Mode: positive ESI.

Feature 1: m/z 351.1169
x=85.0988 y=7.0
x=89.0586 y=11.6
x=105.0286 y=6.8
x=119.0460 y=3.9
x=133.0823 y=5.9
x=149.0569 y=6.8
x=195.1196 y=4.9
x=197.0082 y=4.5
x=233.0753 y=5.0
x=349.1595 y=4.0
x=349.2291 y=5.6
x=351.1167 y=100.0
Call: Ion formula C19H20NaO5+; adduct and structure open. This ion alone may not settle the call. Retention 6.3 min.

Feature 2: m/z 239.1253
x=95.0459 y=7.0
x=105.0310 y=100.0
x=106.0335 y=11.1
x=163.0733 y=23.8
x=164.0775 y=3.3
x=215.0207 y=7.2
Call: Ion formula probably C13H19O4+. A better scan would help confirm this. Some main peaks are unassigned, so the spectrum may be mixed. Retention 6.4 min.

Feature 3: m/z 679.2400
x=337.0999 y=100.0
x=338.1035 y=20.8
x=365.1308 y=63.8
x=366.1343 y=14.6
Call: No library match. Formula candidates: C36H39O13+ (100% of fragment height); C29H43O18+ (100% of fragment height). Retention 6.6 min.

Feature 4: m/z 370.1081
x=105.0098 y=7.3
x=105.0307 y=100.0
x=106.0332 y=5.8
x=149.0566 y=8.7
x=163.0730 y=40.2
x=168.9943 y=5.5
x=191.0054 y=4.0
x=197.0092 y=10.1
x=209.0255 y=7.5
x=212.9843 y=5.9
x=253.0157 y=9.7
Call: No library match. Formula candidates: C15H20N3O6S+ (100% of fragment height). Retention 6.6 min.

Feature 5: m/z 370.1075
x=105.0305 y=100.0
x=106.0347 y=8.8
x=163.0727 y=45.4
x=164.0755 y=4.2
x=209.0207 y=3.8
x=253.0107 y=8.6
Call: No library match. Formula candidates: C16H18F2N3O3S+ (91% of fragment height). If right, neutral C16H17F2N3O3S, [M+H]+. Retention 6.8 min.

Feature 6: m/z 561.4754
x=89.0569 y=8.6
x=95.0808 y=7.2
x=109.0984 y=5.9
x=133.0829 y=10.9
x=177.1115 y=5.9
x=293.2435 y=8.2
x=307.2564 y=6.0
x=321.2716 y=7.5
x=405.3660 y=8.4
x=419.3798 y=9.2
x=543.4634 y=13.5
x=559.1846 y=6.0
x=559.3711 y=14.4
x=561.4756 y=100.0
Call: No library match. Formula: undetermined. Losses from the precursor: H2O to 543.4634. Retention 6.8 min.

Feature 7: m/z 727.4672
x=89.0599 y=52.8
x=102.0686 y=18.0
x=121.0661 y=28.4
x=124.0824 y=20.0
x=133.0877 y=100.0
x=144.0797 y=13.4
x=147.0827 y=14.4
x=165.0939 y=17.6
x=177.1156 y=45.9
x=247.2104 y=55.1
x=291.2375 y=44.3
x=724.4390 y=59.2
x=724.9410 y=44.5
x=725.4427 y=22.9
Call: Ion formula probably C37H68NaO12+. This ion alone may not settle the call. Retention 7.0 min.

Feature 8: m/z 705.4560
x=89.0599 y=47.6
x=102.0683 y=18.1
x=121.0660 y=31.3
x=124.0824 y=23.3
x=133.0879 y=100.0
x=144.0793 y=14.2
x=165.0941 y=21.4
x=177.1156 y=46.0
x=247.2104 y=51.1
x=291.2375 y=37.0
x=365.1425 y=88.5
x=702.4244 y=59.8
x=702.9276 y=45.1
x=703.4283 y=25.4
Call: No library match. Formula: undetermined. Small ions: 89.0599 C4H9O2+. Retention 7.0 min.

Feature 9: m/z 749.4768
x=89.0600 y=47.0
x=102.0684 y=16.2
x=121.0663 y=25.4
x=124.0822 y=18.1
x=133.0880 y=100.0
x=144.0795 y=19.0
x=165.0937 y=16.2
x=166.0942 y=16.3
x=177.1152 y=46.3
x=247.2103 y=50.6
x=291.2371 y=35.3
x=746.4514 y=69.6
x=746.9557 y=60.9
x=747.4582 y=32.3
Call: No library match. Formula: undetermined. Small ions: 89.0600 C4H9O2+. Retention 7.0 min.

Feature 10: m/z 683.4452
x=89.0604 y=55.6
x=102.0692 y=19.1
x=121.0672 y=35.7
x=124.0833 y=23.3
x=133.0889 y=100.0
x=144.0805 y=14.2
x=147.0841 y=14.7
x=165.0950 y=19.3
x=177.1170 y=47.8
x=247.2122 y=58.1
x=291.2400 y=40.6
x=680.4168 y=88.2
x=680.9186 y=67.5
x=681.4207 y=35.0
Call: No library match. Formula: undetermined. Small ions: 89.0604 C4H9O2+. Retention 7.0 min.

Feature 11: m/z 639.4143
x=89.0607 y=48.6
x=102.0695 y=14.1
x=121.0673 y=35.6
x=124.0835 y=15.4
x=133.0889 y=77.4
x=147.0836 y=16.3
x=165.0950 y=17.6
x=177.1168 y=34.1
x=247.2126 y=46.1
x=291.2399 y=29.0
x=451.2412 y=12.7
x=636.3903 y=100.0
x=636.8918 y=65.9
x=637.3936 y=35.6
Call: Ion formula probably C33H60NaO10+. A better scan would help confirm this. Retention 7.0 min.

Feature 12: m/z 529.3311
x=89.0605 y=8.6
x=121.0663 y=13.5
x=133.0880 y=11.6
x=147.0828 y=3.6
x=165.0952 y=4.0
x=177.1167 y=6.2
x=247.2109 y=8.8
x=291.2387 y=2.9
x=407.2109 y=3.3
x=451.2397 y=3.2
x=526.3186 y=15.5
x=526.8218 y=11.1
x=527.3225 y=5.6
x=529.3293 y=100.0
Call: Ion formula probably C26H51NaO7P+. This ion alone may not settle the call. Retention 7.1 min.

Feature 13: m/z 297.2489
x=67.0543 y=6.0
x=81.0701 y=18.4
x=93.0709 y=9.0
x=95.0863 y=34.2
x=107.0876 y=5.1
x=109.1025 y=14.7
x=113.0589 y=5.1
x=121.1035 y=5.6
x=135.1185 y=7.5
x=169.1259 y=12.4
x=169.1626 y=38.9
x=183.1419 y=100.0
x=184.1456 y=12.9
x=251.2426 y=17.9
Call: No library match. Formula: undetermined. Losses from the precursor: CH2O2 to 251.2426. Small ions: 95.0863 C7H11+, 93.0709 C7H9+. Retention 7.1 min.

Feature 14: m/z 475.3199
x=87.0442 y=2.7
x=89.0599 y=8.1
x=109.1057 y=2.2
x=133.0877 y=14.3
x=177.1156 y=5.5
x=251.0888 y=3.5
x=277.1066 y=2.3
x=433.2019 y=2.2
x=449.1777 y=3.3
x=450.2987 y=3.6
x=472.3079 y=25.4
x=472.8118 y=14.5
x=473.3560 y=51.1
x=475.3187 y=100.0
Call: Ion formula probably C27H43N2O5+. The call may need more than this one scan. Retention 7.2 min.

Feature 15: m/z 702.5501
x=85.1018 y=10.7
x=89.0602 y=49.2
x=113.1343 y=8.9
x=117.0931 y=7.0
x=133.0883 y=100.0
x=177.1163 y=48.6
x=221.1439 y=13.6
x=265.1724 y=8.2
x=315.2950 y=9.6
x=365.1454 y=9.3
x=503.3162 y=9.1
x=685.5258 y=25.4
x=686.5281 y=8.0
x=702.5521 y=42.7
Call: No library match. Formula: undetermined. Losses from the precursor: NH3 to 685.5258. Small ions: 117.0931 C6H13O2+, 113.1343 C8H17+, 89.0602 C4H9O2+, 85.1018 C6H13+. Retention 7.2 min.

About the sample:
Species: Homo sapiens
Mass spectrometer: maXis
Preparation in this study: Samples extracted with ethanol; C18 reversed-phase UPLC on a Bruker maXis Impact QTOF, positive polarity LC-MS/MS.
Clinical group: healthy late preterm infant
Method: C18 RP-UPLC maXis Impact positive mode
Material: feces
